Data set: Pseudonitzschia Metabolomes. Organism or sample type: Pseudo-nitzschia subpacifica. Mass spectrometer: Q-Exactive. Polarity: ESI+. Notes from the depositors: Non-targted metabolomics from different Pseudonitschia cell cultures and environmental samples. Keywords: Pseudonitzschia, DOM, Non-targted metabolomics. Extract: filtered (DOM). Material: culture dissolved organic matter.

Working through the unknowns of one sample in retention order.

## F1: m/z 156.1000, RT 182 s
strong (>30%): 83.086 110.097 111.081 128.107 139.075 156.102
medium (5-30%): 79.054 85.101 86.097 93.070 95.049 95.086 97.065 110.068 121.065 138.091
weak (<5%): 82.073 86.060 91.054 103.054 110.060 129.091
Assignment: By mass alone: 138.091 C8H12NO+, 95.086 C7H11+, 95.049 C6H7O+, 86.097 C5H12N+, 85.101 C6H13+. Commonly read as 86.097 (leucine or isoleucine immonium), though other structures fit. Formula: undetermined. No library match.

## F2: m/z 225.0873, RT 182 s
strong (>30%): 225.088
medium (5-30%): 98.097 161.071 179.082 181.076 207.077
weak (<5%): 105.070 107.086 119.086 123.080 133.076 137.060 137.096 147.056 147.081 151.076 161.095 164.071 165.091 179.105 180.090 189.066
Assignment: C10H13N2O4+; most likely C10H12N2O4 as [M+H]+. No structure assigned. Estimated probability 0.90.
Fragment ions: 225.088: precursor | 207.077: C10H11N2O3+ | 189.066: C10H9N2O2+ | 180.090: C9H12N2O2+• | 179.082: C9H11N2O2+ | 164.071: C9H10NO2+ | 161.071: C9H9N2O+ | 151.076: C9H11O2+ | 147.056: C8H7N2O+ | 137.096: C9H13O+ | 137.060: C8H9O2+ | 133.076: C8H9N2+ | 123.080: C8H11O+ | 119.086: C9H11+ | 107.086: C8H11+ | 105.070: C8H9+

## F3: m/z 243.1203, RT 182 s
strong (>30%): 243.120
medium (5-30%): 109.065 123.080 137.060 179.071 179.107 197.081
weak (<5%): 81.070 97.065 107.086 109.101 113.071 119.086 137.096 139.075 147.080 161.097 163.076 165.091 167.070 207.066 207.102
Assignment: By mass alone: 119.086 C9H11+, 113.071 C5H9N2O+, 107.086 C8H11+, 81.070 C6H9+. Formula: undetermined. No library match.

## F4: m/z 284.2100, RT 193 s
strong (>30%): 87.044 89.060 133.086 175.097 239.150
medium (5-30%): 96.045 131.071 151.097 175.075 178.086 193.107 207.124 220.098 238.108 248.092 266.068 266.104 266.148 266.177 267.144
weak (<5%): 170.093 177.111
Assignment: Formula: undetermined. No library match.

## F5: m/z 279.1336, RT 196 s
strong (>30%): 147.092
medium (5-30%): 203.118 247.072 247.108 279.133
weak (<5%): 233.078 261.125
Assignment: [M+H]+ of C14H18N2O4; best candidate, uncertain: alpha-ribazole, Cc1cc2ncn(C3OC(CO)C(O)C3O)c2cc1C. Estimated probability 0.69.
Possible structures for C14H18N2O4 [M+H]+ (probability): 0.69 alpha-ribazole, Cc1cc2ncn(C3OC(CO)C(O)C3O)c2cc1C | 0.31 other
Fragment ions: 279.133: precursor | 247.108: C13H15N2O3+ | 203.118: C12H15N2O+ | 147.092: C9H11N2+

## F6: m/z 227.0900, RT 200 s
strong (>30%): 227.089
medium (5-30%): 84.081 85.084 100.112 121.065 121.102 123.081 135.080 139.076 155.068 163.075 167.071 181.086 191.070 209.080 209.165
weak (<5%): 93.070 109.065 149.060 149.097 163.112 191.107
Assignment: Precursor loses H2O to 209.080. By mass alone: 149.097 C10H13O+, 135.080 C9H11O+, 123.081 C8H11O+, 121.102 C9H13+, 121.065 C8H9O+, 109.065 C7H9O+, 93.070 C7H9+, 84.081 C5H10N+. Commonly read as 84.081 (lysine or pipecolate immonium), though other structures fit. Formula: undetermined. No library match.

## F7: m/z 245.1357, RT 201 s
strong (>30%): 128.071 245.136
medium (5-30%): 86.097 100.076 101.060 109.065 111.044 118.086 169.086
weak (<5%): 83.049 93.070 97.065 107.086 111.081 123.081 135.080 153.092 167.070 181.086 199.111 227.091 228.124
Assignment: By mass alone: 169.086 C9H13O3+, 107.086 C8H11+, 100.076 C5H10NO+, 93.070 C7H9+, 86.097 C5H12N+. Commonly read as 86.097 (leucine or isoleucine immonium), though other structures fit. Formula: undetermined. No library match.

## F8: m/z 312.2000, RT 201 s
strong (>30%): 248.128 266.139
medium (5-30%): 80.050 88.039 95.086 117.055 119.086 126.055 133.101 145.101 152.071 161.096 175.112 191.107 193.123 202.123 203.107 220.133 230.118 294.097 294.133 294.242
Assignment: By mass alone: 152.071 C8H10NO2+, 133.101 C10H13+, 126.055 C6H8NO2+, 119.086 C9H11+, 95.086 C7H11+, 88.039 C3H6NO2+, 80.050 C5H6N+. Formula: undetermined. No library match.

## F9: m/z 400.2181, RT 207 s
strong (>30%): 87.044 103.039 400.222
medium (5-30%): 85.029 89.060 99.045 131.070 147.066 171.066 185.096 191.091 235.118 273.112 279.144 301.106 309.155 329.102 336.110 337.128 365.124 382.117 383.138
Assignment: C16H34NO10+; most likely C16H30O10 as [M+NH4]+. No structure assigned. Estimated probability 0.80.
Possible structures for C16H30O10 [M+NH4]+ (probability): 0.14 CCOC(=O)COCCOCCOCCOCCOCCOCC(=O)O (in silico) | 0.05 COC(=O)CCOCCOCCOCCOCCOCCOCC(=O)O | 0.81 other
Fragment ions: 400.222: precursor | 309.155: C13H25O8+ | 279.144: C12H23O7+ | 235.118: C10H19O6+ | 191.091: C8H15O5+ | 185.096: C13H13O+ | 171.066: C8H11O4+ | 147.066: C6H11O4+ | 131.070: C6H11O3+ | 103.039: C4H7O3+ | 99.045: C5H7O2+ | 89.060: C4H9O2+ | 87.044: C4H7O2+ | 85.029: C4H5O2+

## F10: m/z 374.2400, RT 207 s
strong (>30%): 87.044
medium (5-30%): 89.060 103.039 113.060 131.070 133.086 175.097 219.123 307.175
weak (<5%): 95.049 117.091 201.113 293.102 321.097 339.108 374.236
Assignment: By mass alone: 133.086 C6H13O3+, 131.070 C6H11O3+, 113.060 C6H9O2+, 103.039 C4H7O3+, 89.060 C4H9O2+, 87.044 C4H7O2+. Formula: undetermined. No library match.

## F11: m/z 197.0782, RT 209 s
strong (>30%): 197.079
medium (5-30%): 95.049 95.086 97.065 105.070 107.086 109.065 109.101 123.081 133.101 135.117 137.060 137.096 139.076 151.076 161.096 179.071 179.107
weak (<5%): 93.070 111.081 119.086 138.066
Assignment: Tentative composition C8H14NaO4+. Estimated probability 0.88.
Fragment ions: 197.079: precursor | 139.076: C8H11O2+ | 137.060: C8H9O2+ | 123.081: C8H11O+ | 111.081: C7H11O+ | 109.065: C7H9O+ | 105.070: C8H9+ | 97.065: C6H9O+ | 95.086: C7H11+ | 95.049: C6H7O+ | 93.070: C7H9+

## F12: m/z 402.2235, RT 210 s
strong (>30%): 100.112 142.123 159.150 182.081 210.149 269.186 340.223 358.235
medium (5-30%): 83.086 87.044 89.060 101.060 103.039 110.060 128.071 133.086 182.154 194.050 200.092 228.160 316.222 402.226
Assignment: Tentative composition C18H32N3O7+. Estimated probability 0.60.
Fragment ions: 402.226: precursor | 358.235: C17H32N3O5+ | 340.223: C17H30N3O4+ | 316.222: C15H30N3O4+ | 269.186: C14H25N2O3+ | 228.160: C12H22NO3+ | 210.149: C12H20NO2+ | 200.092: C9H14NO4+ | 182.154: C11H20NO+ | 182.081: C9H12NO3+ | 159.150: C8H19N2O+ | 142.123: C8H16NO+ | 133.086: C6H13O3+ | 128.071: C6H10NO2+ | 110.060: C6H8NO+ | 103.039: C4H7O3+ | 101.060: C5H9O2+ | 100.112: C6H14N+ | 89.060: C4H9O2+ | 87.044: C4H7O2+ | 83.086: C6H11+

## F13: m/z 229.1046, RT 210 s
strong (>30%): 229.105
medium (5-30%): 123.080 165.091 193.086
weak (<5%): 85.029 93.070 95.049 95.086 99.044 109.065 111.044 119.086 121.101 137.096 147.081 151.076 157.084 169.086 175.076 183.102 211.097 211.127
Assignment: Tentative composition C9H18NaO5+. Estimated probability 0.65.
Fragment ions: 229.105: precursor | 169.086: C9H13O3+ | 157.084: C6H14NaO3+ | 151.076: C9H11O2+ | 137.096: C9H13O+ | 123.080: C8H11O+ | 121.101: C9H13+ | 119.086: C9H11+ | 111.044: C6H7O2+ | 109.065: C7H9O+ | 99.044: C5H7O2+ | 95.086: C7H11+ | 95.049: C6H7O+ | 93.070: C7H9+ | 85.029: C4H5O2+

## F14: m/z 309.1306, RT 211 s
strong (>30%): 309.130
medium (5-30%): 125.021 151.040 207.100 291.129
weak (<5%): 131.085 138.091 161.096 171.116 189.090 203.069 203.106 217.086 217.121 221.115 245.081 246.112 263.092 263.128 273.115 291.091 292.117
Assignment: Tentative composition C14H22NaO6+. Another ion of the same compound would help confirm this. Estimated probability 0.69.
Fragment ions: 309.130: precursor | 221.115: C11H18NaO3+ | 217.086: C13H13O3+ | 207.100: C10H16NaO3+ | 203.106: C13H15O2+ | 203.069: C10H12NaO3+ | 189.090: C12H13O2+ | 171.116: C13H15+ | 161.096: C11H13O+ | 151.040: C8H7O3+ | 131.085: C10H11+ | 125.021: C4H6NaO3+

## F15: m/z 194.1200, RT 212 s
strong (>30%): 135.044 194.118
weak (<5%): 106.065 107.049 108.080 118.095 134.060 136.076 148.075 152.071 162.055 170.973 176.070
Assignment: C11H16NO2+; most likely C11H15NO2 as [M+H]+. No structure assigned. Estimated probability 0.87.
Possible structures for C11H15NO2 [M+H]+ (probability): 0.04 1,3-Benzodioxolylbutanamine, CCC(N)Cc1ccc2c(c1)OCO2 | 0.03 CNC(C)Cc1cccc(C(=O)O)c1 (in silico) | 0.03 2-phenyl-2-(propan-2-ylamino)acetic acid, CC(C)NC(C(=O)O)c1ccccc1 | 0.90 other
Fragment ions: 194.118: precursor | 152.071: C8H10NO2+ | 148.075: C9H10NO+ | 136.076: C8H10NO+ | 135.044: C8H7O2+ | 107.049: C7H7O+ | 106.065: C7H8N+

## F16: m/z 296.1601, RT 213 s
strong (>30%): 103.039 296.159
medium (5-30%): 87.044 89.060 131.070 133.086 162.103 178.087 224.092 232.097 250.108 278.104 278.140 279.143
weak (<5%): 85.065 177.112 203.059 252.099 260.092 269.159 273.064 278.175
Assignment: By mass alone: 162.103 C9H12N3+, 133.086 C6H13O3+, 131.070 C6H11O3+, 103.039 C4H7O3+, 89.060 C4H9O2+, 87.044 C4H7O2+, 85.065 C5H9O+. Commonly read as 133.086 (polyethylene glycol unit), 89.060 (polyethylene glycol unit), though other structures fit. Formula candidates: C14H22N3O4+ 0.10. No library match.

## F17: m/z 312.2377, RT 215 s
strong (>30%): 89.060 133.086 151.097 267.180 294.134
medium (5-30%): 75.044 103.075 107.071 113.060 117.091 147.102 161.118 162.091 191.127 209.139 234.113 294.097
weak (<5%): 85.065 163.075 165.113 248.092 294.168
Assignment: C14H34NO6+; most likely C14H30O6 as [M+NH4]+. No structure assigned. Estimated probability 0.82.
Fragment ions: 267.180: C12H27O6+ | 209.139: C9H21O5+ | 161.118: C8H17O3+ | 151.097: C6H15O4+ | 147.102: C7H15O3+ | 133.086: C6H13O3+ | 117.091: C6H13O2+ | 113.060: C6H9O2+ | 107.071: C4H11O3+ | 103.075: C5H11O2+ | 89.060: C4H9O2+ | 75.044: C3H7O2+

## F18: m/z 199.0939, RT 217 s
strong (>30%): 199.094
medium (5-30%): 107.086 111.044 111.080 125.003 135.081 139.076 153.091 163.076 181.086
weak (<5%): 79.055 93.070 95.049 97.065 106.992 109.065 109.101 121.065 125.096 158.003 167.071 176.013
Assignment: Formula: undetermined. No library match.

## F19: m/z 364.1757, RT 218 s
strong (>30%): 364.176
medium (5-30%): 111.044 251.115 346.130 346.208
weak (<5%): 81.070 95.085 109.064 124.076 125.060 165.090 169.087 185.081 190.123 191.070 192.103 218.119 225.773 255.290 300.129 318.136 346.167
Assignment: Tentative composition C19H26NO6+. Estimated probability 0.81.
Fragment ions: 364.176: precursor | 251.115: C13H17NO4+• | 192.103: C11H14NO2+ | 191.070: C11H11O3+ | 190.123: C12H16NO+ | 185.081: C9H13O4+ | 125.060: C7H9O2+ | 124.076: C7H10NO+ | 111.044: C6H7O2+ | 109.064: C7H9O+ | 95.085: C7H11+ | 81.070: C6H9+

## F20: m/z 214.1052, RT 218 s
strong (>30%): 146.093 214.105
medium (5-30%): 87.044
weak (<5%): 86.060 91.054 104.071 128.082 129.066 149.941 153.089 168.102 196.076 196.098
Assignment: By mass alone: 146.093 C5H12N3O2+, 104.071 C4H10NO2+, 87.044 C4H7O2+, 86.060 C4H8NO+. Formula: undetermined. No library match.

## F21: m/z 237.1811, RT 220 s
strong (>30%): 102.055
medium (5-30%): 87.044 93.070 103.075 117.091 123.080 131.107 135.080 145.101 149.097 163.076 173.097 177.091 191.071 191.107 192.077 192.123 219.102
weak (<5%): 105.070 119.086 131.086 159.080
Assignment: C10H25N2O4+; most likely C10H21NO4 as [M+NH4]+. No structure assigned. Estimated probability 0.75.
Fragment ions: 192.123: C8H18NO4+ | 131.107: C7H15O2+ | 123.080: C8H11O+ | 117.091: C6H13O2+ | 103.075: C5H11O2+ | 102.055: C4H8NO2+ | 93.070: C7H9+ | 87.044: C4H7O2+

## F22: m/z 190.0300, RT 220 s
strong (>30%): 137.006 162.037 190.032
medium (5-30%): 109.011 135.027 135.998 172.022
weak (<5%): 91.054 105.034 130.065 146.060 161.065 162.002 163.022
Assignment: C10H8NOS+; most likely C10H7NOS as [M+H]+. No structure assigned. Estimated probability 0.89.
Fragment ions: 190.032: precursor | 172.022: C10H6NS+ | 162.037: C9H8NS+ | 137.006: C7H5OS+ | 135.027: C8H7S+ | 109.011: C6H5S+
